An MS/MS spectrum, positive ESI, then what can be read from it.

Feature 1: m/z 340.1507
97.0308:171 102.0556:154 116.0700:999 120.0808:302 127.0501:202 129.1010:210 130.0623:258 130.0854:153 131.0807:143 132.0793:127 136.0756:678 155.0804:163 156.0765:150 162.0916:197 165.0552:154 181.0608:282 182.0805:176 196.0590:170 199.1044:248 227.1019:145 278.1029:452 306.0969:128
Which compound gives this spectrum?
By mass alone: 131.0807 C5H11N2O2+, 120.0808 C8H10N+, 116.0700 C5H10NO2+, 102.0556 C4H8NO2+. Possible markers: 120.0808 (phenylalanine immonium). Retention 81 s.

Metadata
Organism: Mus musculus
Instrument: maXis
Preparation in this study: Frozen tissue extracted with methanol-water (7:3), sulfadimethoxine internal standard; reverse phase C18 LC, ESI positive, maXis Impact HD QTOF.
Run details: method: C18 reverse phase, ESI positive, maXis Impact HD; health: healthy; treatment: vehicle gavage; material: ileum; background: antibiotic treated (ampicillin, vancomycin, neomycin, metronidazole); extract: methanol-water (7:3)
Study: Antibiotic Mice All Tissue
Tags: Antibiotics, Bile Acids, Mice tissue
